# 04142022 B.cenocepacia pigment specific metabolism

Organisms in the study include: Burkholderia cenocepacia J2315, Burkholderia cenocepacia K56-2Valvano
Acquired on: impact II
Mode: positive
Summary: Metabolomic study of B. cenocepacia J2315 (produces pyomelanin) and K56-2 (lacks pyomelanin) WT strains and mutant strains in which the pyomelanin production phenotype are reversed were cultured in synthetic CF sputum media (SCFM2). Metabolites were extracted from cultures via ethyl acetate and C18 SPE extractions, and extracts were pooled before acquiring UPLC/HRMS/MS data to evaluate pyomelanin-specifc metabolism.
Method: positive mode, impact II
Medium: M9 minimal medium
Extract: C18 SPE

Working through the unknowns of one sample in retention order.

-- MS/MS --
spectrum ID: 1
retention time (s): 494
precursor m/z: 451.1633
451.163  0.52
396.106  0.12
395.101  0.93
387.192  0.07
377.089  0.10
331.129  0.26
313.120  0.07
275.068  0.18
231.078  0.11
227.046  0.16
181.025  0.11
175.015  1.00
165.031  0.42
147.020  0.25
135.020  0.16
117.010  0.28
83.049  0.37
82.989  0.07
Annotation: Best ion formula, uncertain: C19H33O8P2+. (p = 0.61).
Fragment ions: 82.989: H4O3P+ | 83.049: C5H7O+ | 135.020: C4H8O3P+ | 147.020: C5H8O3P+ | 165.031: C5H10O4P+ | 175.015: C6H8O4P+ | 181.025: C5H10O5P+ | 227.046: C10H12O4P+ | 231.078: C10H16O4P+ | 313.120: C15H22O5P+ | 377.089: C15H23O7P2+ (C4H10O lost) | 395.101: C15H25O8P2+ (C4H8 lost) | 451.163: C19H33O8P2+ (precursor)

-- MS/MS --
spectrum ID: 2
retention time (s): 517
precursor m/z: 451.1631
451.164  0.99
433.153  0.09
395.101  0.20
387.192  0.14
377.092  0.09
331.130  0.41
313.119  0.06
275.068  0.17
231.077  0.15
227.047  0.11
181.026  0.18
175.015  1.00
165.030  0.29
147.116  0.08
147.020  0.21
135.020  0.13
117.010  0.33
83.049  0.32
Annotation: Best ion formula, uncertain: C19H33O8P2+. (p = 0.61).
Fragment ions: 83.049: C5H7O+ | 135.020: C4H8O3P+ | 147.020: C5H8O3P+ | 147.116: C11H15+ | 165.030: C5H10O4P+ | 175.015: C6H8O4P+ | 181.026: C5H10O5P+ | 227.047: C10H12O4P+ | 231.077: C10H16O4P+ | 313.119: C15H22O5P+ | 377.092: C15H23O7P2+ (C4H10O lost) | 395.101: C15H25O8P2+ (C4H8 lost) | 433.153: C19H31O7P2+ (H2O lost) | 451.164: C19H33O8P2+ (precursor)

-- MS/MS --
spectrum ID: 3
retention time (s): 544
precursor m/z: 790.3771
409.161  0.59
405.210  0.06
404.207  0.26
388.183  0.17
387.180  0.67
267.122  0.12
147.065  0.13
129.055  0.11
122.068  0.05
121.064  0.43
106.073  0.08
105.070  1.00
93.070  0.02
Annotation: Best ion formula, uncertain: C44H56NO12+. Another ion of the same compound would help confirm this. (p = 0.71).
Fragment ions: 105.070: C8H9+ | 121.064: C8H9O+ | 129.055: C6H9O3+ | 147.065: C6H11O4+ | 267.122: C14H19O5+ | 387.180: C22H27O6+ | 404.207: C22H30NO6+

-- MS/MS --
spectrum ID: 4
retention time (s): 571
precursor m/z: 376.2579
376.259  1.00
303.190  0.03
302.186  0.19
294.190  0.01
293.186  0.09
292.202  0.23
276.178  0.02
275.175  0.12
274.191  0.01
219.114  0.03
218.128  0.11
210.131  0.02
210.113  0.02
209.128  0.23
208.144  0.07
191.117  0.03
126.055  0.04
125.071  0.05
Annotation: Likely CC(C)(C)C(=O)Nc1cc(NC(=O)C(C)(C)C)cc(NC(=O)C(C)(C)C)c1 (C21H33N3O3, [M+H]+). Class: Benzene and substituted derivatives. (p = 0.71).
Fragment ions: 125.071: C6H9N2O+ | 126.055: C6H8NO2+ | 191.117: C11H15N2O+ | 208.144: C11H18N3O+ | 209.128: C11H17N2O2+ | 210.113: C11H16NO3+ | 218.128: C12H16N3O+ | 219.114: C12H15N2O2+ | 274.191: C16H24N3O+ | 275.175: C16H23N2O2+ from *c1cc(NC(=O)C(C)(C)C)cc(NC(=O)C(C)(C)C)c1 | 292.202: C16H26N3O2+ from *Nc1cc(NC(=O)C(C)(C)C)cc(NC(=O)C(C)(C)C)c1 | 293.186: C16H25N2O3+ (C5H9N lost) | 302.186: C17H24N3O2+ (C4H10O lost) | 376.259: C21H34N3O3+ (precursor)
Chance of each structure for C21H33N3O3 [M+H]+: CC(C)(C)C(=O)Nc1cc(NC(=O)C(C)(C)C)cc(NC(=O)C(C)(C)C)c1 (0.71) | something else (0.29)

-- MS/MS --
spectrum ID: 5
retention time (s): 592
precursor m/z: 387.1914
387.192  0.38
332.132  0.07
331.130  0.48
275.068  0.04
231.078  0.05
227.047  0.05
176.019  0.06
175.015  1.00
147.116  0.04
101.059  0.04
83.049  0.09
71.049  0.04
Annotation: Best ion formula, uncertain: C21H27N2O5+. (p = 0.75).
Fragment ions: 83.049: C5H7O+ | 147.116: C11H15+ | 227.047: C12H7N2O3+ | 231.078: C12H11N2O3+ | 275.068: C13H11N2O5+ | 331.130: C17H19N2O5+ (C4H8 lost) | 387.192: C21H27N2O5+ (precursor)

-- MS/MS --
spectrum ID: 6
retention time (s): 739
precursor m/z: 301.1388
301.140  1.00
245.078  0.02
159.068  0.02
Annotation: Best ion formula, uncertain: C16H22NaO4+. Another ion of the same compound would help confirm this. (p = 0.58).
Fragment ions: 245.078: C12H14NaO4+ (C4H8 lost) | 301.140: C16H22NaO4+ (precursor)

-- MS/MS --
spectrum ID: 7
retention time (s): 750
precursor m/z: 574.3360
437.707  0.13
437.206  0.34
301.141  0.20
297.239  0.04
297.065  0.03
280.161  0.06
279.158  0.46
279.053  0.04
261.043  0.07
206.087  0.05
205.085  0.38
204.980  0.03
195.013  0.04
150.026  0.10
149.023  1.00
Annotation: Likely formula C16H22O4 ([2M+NH4]+, ion C32H48NO8+). Class: Benzene and substituted derivatives. Another ion of the same compound would help confirm this. (p = 0.81).
Fragment ions: 149.023: C8H5O3+ | 205.085: C12H13O3+ | 279.158: C16H23O4+ | 301.141: C18H21O4+

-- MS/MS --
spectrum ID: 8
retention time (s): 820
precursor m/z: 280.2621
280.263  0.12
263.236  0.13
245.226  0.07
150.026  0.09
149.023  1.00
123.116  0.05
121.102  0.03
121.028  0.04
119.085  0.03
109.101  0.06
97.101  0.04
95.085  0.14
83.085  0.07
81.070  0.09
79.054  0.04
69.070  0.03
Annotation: Best ion formula, uncertain: C18H34NO+. Much of the strong signal is not assigned to this ion.

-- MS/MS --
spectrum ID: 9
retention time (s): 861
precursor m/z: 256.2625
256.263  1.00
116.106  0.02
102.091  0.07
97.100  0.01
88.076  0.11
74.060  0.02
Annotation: [M+H]+ of C16H33NO; a weak lead is Palmitamide, CCCCCCCCCCCCCCCC(N)=O or something close to it. (p = 0.62).
Fragment ions: 74.060: C3H8NO+ | 88.076: C4H10NO+ | 97.100: C7H13+ | 102.091: C5H12NO+ | 116.106: C6H14NO+ | 256.263: C16H34NO+ (precursor)
Chance of each structure for C16H33NO [M+H]+: Palmitamide, CCCCCCCCCCCCCCCC(N)=O (0.44) | something else (0.56)

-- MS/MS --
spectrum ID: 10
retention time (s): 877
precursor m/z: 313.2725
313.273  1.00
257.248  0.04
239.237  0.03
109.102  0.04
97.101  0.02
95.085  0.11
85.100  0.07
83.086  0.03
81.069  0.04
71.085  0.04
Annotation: Probably MG 16:0, C19H38O4, as [M+H-H2O]+. (p = 0.79).
Fragment ions: 71.085: C5H11+ | 81.069: C6H9+ | 83.086: C6H11+ | 85.100: C6H13+ | 95.085: C7H11+ | 97.101: C7H13+ | 109.102: C8H13+ | 239.237: C16H31O+ (C3H6O2 lost) | 257.248: C16H33O2+ (C3H4O lost) | 313.273: C19H37O3+ (precursor)

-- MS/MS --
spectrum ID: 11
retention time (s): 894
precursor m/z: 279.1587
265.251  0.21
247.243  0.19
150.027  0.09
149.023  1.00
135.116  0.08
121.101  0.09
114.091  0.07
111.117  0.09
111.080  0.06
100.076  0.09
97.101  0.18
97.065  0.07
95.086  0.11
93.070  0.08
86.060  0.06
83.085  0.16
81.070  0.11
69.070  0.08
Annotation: Likely formula C16H22O4 ([M+H]+, ion C16H23O4+). Class: Benzene and substituted derivatives. (p = 1.00).
Fragment ions: 69.070: C5H9+ | 81.070: C6H9+ | 83.085: C6H11+ | 93.070: C7H9+ | 95.086: C7H11+ | 97.065: C6H9O+ | 97.101: C7H13+ | 111.080: C7H11O+ | 111.117: C8H15+ | 121.101: C9H13+ | 135.116: C10H15+ | 149.023: C8H5O3+
Chance of each structure for C16H22O4 [M+H]+: Dibutyl phthalate, CCCCOC(=O)c1ccccc1C(=O)OCCCC (0.30) | MEHP, CCCCC(CC)COC(=O)c1ccccc1C(=O)O (0.08) | Diisobutyl phthalate, CC(C)COC(=O)c1ccccc1C(=O)OCC(C)C (0.07) | Octyl hydrogen phthalate, CCCCCCCCOC(=O)c1ccccc1C(=O)O (0.04) | something else (0.51)

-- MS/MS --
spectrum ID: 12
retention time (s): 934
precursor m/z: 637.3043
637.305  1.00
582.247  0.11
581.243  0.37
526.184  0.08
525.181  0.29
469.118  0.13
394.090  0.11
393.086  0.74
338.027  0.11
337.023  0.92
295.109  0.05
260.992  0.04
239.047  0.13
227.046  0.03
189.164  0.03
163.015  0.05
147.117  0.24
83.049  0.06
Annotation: Best ion formula, uncertain: C33H51O8P2+. (p = 0.58).
Fragment ions: 83.049: C5H7O+ | 147.117: C11H15+ | 163.015: C5H8O4P+ | 239.047: C11H12O4P+ | 260.992: C5H11O8P2+ | 393.086: C15H23O8P2+ | 469.118: C21H27O8P2+ | 525.181: C25H35O8P2+ | 581.243: C29H43O8P2+ (C4H8 lost) | 637.305: C33H51O8P2+ (precursor)
Chance of each structure for C33H50O8P2 [M+H]+: CC(C)(C)c1ccc(OP2(=O)OCC3(CO2)COP(=O)(Oc2ccc(C(C)(C)C)cc2C(C)(C)C)OC3)c(C(C)(C)C)c1 (0.47) | something else (0.53)

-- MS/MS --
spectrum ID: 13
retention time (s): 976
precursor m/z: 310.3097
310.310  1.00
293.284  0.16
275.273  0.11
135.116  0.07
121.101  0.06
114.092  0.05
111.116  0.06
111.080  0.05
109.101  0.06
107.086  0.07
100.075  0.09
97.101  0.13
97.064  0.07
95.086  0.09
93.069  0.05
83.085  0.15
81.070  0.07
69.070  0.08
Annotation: Probably FA 20:1 amide, C20H39NO, as [M+H]+. (p = 0.88).
Fragment ions: 69.070: C5H9+ | 81.070: C6H9+ | 83.085: C6H11+ | 93.069: C7H9+ | 95.086: C7H11+ | 97.064: C6H9O+ | 97.101: C7H13+ | 100.075: C5H10NO+ | 107.086: C8H11+ | 109.101: C8H13+ | 111.080: C7H11O+ | 111.116: C8H15+ | 114.092: C6H12NO+ | 121.101: C9H13+ | 135.116: C10H15+ | 275.273: C20H35+ (H2O + NH3 lost) | 293.284: C20H37O+ (NH3 lost) | 310.310: C20H40NO+ (precursor)

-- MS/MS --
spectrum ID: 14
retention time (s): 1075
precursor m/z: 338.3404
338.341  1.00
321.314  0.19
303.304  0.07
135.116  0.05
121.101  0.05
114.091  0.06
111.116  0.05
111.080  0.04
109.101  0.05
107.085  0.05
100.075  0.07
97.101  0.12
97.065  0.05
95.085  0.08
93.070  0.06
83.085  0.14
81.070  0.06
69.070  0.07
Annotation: Likely formula C22H43NO ([M+H]+, ion C22H44NO+). Class: Fatty Acyls. (p = 0.96).
Fragment ions: 69.070: C5H9+ | 81.070: C6H9+ | 83.085: C6H11+ | 93.070: C7H9+ | 95.085: C7H11+ | 97.065: C6H9O+ | 97.101: C7H13+ | 100.075: C5H10NO+ | 107.085: C8H11+ | 109.101: C8H13+ | 111.080: C7H11O+ | 111.116: C8H15+ | 114.091: C6H12NO+ | 121.101: C9H13+ | 135.116: C10H15+ | 303.304: C22H39+ (H2O + NH3 lost) | 321.314: C22H41O+ (NH3 lost) | 338.341: C22H44NO+ (precursor)

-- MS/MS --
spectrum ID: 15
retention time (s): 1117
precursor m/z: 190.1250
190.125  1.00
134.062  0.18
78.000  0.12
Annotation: Likely formula C9H19NOS ([M+H]+, ion C9H20NOS+). (p = 0.94).
Fragment ions: 78.000: CH4NOS+ | 134.062: C5H12NOS+ (C4H8 lost) | 190.125: C9H20NOS+ (precursor)

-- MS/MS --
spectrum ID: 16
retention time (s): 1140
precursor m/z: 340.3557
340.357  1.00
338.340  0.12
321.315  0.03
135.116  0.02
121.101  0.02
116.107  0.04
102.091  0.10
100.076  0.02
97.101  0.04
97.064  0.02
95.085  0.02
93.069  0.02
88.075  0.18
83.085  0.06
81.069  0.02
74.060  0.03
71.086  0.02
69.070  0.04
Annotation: Likely Docosanamide, CCCCCCCCCCCCCCCCCCCCCC(N)=O or a close isomer (C22H45NO, [M+H]+). Class: Fatty Acyls. (p = 0.70).
Fragment ions: 69.070: C5H9+ | 71.086: C5H11+ | 74.060: C3H8NO+ | 81.069: C6H9+ | 83.085: C6H11+ | 88.075: C4H10NO+ | 93.069: C7H9+ | 95.085: C7H11+ | 97.064: C6H9O+ | 97.101: C7H13+ | 100.076: C5H10NO+ | 102.091: C5H12NO+ | 116.107: C6H14NO+ | 121.101: C9H13+ | 135.116: C10H15+ | 340.357: C22H46NO+ (precursor)
Chance of each structure for C22H45NO [M+H]+: Docosanamide, CCCCCCCCCCCCCCCCCCCCCC(N)=O (0.70) | something else (0.30)

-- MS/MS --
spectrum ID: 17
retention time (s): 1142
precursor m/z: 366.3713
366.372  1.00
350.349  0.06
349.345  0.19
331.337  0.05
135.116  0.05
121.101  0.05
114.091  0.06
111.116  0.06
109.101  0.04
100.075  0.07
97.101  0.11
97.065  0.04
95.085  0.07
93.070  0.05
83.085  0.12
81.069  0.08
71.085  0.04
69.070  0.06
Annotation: Likely formula C24H47NO ([M+H]+, ion C24H48NO+). Class: Fatty Acyls. (p = 0.92).
Fragment ions: 69.070: C5H9+ | 71.085: C5H11+ | 81.069: C6H9+ | 83.085: C6H11+ | 93.070: C7H9+ | 95.085: C7H11+ | 97.065: C6H9O+ | 97.101: C7H13+ | 100.075: C5H10NO+ | 109.101: C8H13+ | 111.116: C8H15+ | 114.091: C6H12NO+ | 121.101: C9H13+ | 135.116: C10H15+ | 331.337: C24H43+ (H2O + NH3 lost) | 349.345: C24H45O+ (NH3 lost) | 366.372: C24H48NO+ (precursor)

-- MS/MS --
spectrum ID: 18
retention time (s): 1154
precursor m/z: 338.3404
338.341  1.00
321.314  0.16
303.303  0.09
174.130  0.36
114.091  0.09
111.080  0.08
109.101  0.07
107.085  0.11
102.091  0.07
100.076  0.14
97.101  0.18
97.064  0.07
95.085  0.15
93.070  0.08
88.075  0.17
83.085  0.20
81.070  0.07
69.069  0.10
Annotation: The ion is C22H44NO+. (p = 1.00).
Fragment ions: 69.069: C5H9+ | 81.070: C6H9+ | 83.085: C6H11+ | 88.075: C4H10NO+ | 93.070: C7H9+ | 95.085: C7H11+ | 97.064: C6H9O+ | 97.101: C7H13+ | 100.076: C5H10NO+ | 102.091: C5H12NO+ | 107.085: C8H11+ | 109.101: C8H13+ | 111.080: C7H11O+ | 114.091: C6H12NO+ | 303.303: C22H39+ (H2O + NH3 lost) | 321.314: C22H41O+ (NH3 lost) | 338.341: C22H44NO+ (precursor)

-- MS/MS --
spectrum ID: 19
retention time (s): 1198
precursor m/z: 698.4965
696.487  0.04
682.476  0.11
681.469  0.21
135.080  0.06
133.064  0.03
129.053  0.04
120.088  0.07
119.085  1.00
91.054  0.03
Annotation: Likely formula C42H64O7 ([M+NH4]+, ion C42H68NO7+). (p = 0.72).
Fragment ions: 119.085: C9H11+ | 135.080: C9H11O+ | 681.469: C42H65O7+ (NH3 lost)
Chance of each structure for C42H64O7 [M+NH4]+: CCCCCCCCCCCCCCCCCC(=O)OCC(O)C1OC(c2ccc(C)c(C)c2)OC2COC(c3ccc(C)c(C)c3)OC21 (0.33) | something else (0.67)
